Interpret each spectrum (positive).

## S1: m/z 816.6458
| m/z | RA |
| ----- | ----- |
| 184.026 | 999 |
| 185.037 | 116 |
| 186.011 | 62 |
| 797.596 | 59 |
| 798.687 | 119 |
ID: Tentative composition C46H91NO8P+. Elutes at 23.0 min.

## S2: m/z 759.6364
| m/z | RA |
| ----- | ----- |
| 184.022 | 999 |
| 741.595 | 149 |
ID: Tentative composition C43H88N2O6P+. This scan alone may not settle the call. Some main peaks are unassigned, so the spectrum may be mixed. Elutes at 22.1 min.

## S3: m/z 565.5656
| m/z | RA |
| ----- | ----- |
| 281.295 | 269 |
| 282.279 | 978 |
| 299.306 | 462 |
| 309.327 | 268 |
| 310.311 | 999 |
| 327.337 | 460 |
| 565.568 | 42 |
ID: [M+H]+ of C36H72N2O2; probably N-[2-(hexadecanoylamino)ethyl]octadecanamide, CCCCCCCCCCCCCCCCCC(=O)NCCNC(=O)CCCCCCCCCCCCCCC or a near isomer. Likely class: Fatty Acyls. Estimated probability 0.73. Elutes at 22.8 min.
Possible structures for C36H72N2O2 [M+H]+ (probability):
  N-[2-(hexadecanoylamino)ethyl]octadecanamide, CCCCCCCCCCCCCCCCCC(=O)NCCNC(=O)CCCCCCCCCCCCCCC (0.73)
  none of these (0.27)
Assigned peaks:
  m/z 565.568 precursor
  m/z 327.337 C20H43N2O+
  m/z 310.311 C20H40NO+
  m/z 309.327 C20H41N2+
  m/z 299.306 C18H39N2O+
  m/z 282.279 C18H36NO+
  m/z 281.295 C18H37N2+

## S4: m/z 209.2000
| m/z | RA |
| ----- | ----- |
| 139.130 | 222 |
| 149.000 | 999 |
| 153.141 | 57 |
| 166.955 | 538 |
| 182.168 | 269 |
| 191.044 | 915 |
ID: Tentative composition C13H25N2+. This scan alone may not settle the call. Some main peaks are unassigned, so the spectrum may be mixed. Elutes at 22.9 min.

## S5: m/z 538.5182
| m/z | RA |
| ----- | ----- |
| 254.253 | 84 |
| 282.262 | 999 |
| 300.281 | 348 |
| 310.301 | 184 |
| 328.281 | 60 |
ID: Composition C34H68NO3+; not identified further. This scan alone may not settle the call. Some main peaks are unassigned, so the spectrum may be mixed. Elutes at 22.2 min.

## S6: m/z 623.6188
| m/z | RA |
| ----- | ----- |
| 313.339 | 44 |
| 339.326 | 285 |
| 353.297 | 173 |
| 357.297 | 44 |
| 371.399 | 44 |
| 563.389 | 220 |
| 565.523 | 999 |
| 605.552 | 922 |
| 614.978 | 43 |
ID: Likely inorganic or metal-containing ion. This scan alone may not settle the call. Estimated probability 0.78. Elutes at 22.8 min.

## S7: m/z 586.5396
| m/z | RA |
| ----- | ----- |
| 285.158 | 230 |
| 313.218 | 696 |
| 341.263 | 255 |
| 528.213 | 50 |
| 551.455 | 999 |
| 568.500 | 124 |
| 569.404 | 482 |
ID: Tentative composition C35H72NO5+. This scan alone may not settle the call. Some main peaks are unassigned, so the spectrum may be mixed. Elutes at 23.2 min.

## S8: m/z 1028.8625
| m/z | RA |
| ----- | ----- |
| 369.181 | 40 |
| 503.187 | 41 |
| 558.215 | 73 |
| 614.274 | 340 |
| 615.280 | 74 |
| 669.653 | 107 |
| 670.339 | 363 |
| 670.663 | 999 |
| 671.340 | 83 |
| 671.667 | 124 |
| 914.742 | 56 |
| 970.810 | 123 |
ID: Tentative composition C67H114NO6+. Elutes at 22.3 min.
Assigned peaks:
  m/z 670.663 C46H86O2+•
  m/z 669.653 C46H85O2+

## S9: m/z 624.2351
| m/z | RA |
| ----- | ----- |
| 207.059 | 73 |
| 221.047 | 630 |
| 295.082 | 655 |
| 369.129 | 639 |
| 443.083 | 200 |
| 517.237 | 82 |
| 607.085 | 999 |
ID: Likely siloxane background ion. This scan alone may not settle the call. Estimated probability 0.93. Elutes at 22.2 min.

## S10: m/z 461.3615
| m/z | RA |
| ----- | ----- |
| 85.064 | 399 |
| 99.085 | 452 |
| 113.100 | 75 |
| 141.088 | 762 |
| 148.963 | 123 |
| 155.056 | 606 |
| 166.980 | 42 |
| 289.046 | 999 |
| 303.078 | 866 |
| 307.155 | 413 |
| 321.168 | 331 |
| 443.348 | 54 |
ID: Composition C29H49O4+; not identified further. This scan alone may not settle the call. Some main peaks are unassigned, so the spectrum may be mixed. Elutes at 22.6 min.

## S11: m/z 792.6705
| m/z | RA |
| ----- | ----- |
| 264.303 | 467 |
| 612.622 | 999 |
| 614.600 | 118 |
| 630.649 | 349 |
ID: Tentatively the lipid HexCer 42:2;O2 (C48H91NO8, [M+H-H2O]+). This scan alone may not settle the call. Estimated probability 0.67. Elutes at 23.4 min.
Assigned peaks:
  m/z 614.600 C42H78O2+•
  m/z 612.622 C43H80O+•

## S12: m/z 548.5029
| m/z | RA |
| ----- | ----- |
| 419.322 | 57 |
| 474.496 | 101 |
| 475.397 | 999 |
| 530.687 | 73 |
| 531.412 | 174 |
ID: Composition C35H66NO3+; not identified further. This scan alone may not settle the call. Elutes at 23.3 min.

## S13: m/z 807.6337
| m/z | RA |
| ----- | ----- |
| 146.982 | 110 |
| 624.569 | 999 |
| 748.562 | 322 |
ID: Tentatively the lipid SM 40:2;O2 (C45H89N2O6P, [M+Na]+). Estimated probability 0.51. Elutes at 22.2 min.
Assigned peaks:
  m/z 748.562 C42H80NNaO6P+ loss of C3H9N
  m/z 146.982 C2H5NaO4P+

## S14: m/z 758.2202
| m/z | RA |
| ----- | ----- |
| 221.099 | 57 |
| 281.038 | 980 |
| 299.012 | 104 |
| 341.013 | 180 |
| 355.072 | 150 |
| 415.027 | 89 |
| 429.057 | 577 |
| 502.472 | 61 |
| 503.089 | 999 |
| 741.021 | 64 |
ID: Likely siloxane background ion. This scan alone may not settle the call. Estimated probability 0.93. Elutes at 22.8 min.

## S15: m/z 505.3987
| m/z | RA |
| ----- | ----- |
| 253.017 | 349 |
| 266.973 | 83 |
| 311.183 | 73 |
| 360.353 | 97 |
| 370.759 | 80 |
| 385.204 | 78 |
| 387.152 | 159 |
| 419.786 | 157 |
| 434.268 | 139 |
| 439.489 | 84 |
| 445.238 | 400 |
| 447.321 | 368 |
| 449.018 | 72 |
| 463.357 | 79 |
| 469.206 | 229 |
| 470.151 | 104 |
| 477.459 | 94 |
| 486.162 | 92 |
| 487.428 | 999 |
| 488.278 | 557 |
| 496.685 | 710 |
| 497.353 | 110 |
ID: Tentative composition C30H53N2O4+. This scan alone may not settle the call. Some main peaks are unassigned, so the spectrum may be mixed. Elutes at 22.7 min.

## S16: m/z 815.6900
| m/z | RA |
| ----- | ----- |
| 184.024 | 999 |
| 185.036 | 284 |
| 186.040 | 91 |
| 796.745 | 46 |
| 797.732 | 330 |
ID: Tentative composition C47H94N2O6P+. The selected precursor is its M+2 isotope peak. Elutes at 23.1 min.

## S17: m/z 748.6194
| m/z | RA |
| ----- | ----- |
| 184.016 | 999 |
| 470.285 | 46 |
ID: Tentative composition C42H87NO7P+. This scan alone may not settle the call. Estimated probability 0.86. Elutes at 22.7 min.
Assigned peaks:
  m/z 184.016 C7H7NO3P+

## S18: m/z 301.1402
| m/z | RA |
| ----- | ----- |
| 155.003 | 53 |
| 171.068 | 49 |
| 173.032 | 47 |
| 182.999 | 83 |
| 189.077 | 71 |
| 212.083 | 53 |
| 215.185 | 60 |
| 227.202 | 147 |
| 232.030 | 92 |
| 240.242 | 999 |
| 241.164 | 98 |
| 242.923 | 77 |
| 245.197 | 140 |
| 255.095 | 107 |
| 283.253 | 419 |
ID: Composition C16H22NaO4+; not identified further. Another ion of the same compound would help confirm this. Elutes at 22.5 min.

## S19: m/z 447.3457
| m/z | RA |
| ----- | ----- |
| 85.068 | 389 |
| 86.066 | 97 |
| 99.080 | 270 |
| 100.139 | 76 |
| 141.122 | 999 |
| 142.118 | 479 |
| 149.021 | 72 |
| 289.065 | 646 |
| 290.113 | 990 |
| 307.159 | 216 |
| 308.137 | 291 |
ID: Tentative composition C28H47O4+. Some main peaks are unassigned, so the spectrum may be mixed. Elutes at 23.0 min.

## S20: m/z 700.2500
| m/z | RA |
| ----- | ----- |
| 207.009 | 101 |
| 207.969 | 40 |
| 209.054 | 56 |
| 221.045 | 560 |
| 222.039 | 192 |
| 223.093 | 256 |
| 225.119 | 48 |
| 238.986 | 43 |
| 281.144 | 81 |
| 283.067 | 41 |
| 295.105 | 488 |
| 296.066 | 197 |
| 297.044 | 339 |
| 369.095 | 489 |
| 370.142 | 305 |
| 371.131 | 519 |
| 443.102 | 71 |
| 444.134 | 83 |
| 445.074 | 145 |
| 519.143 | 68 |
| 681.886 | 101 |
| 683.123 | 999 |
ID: Likely siloxane background ion. This scan alone may not settle the call. Estimated probability 0.93. Elutes at 23.1 min.

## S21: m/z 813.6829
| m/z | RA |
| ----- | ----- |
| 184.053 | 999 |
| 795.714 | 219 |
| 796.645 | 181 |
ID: Tentative composition C47H94N2O6P+. This scan alone may not settle the call. Elutes at 23.4 min.

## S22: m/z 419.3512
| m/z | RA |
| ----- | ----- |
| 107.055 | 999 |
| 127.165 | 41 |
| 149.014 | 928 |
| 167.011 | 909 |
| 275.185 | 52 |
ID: Tentative composition C27H47O3+. This scan alone may not settle the call. Some main peaks are unassigned, so the spectrum may be mixed. Elutes at 23.3 min.

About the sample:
Organism or sample type: Homo sapiens
Instrument: LTQ Velos ETD
Material: cerebrospinal fluid
Clinical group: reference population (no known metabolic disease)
Method: lipidomics LC-MS/MS positive mode
Dataset: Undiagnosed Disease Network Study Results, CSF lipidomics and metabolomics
Tags: metabolomics, lipidomics, rare disease, undiagnosed diseases, cerebrospinal fluid
